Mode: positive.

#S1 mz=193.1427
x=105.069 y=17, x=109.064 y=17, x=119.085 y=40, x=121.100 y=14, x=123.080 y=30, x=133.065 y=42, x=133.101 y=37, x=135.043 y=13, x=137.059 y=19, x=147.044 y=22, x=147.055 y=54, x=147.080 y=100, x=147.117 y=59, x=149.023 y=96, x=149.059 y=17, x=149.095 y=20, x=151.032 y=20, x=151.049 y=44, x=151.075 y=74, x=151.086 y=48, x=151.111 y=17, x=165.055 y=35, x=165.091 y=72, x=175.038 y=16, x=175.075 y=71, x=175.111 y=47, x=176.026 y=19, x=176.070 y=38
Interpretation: No confident match or formula. It comes off at 245 s.

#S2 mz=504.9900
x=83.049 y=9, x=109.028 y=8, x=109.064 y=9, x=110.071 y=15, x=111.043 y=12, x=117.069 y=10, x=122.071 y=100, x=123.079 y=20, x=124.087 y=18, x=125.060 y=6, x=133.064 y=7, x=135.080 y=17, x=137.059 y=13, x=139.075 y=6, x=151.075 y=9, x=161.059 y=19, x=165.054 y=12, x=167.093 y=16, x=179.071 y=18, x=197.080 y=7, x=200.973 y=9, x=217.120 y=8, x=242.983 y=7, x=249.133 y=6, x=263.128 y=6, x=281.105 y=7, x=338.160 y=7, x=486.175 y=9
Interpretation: By mass alone: 135.080 C9H11O+, 125.060 C7H9O2+, 124.087 C6H10N3+, 122.071 C6H8N3+, 117.069 C9H9+, 111.043 C6H7O2+, 110.071 C5H8N3+, 109.028 C6H5O2+, 83.049 C5H7O+. Commonly read as 110.071 (histidine immonium), though other structures fit. It comes off at 248 s.

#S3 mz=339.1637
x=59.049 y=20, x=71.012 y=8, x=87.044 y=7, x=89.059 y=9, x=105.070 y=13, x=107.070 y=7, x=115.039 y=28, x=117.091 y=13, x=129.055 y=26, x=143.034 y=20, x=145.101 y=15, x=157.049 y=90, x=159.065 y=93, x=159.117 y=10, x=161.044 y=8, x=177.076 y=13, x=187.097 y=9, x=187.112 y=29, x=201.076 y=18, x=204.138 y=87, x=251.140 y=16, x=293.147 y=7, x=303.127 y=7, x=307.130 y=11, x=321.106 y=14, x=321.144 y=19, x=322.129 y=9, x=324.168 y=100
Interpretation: By mass alone: 161.044 C6H9O5+, 159.117 C12H15+, 145.101 C11H13+, 143.034 C6H7O4+, 129.055 C6H9O3+, 117.091 C6H13O2+, 115.039 C5H7O3+, 107.070 C4H11O3+, 105.070 C8H9+, 89.059 C4H9O2+, 87.044 C4H7O2+, 71.012 C3H3O2+, 59.049 C3H7O+. It comes off at 249 s.

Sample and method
Source given for the study: environmental samples
Mass spectrometer: LTQ Orbitrap Elite
This injection: material: bulk seawater dissolved organic matter; extract: solid phase extraction, PPL 200 mg
Project: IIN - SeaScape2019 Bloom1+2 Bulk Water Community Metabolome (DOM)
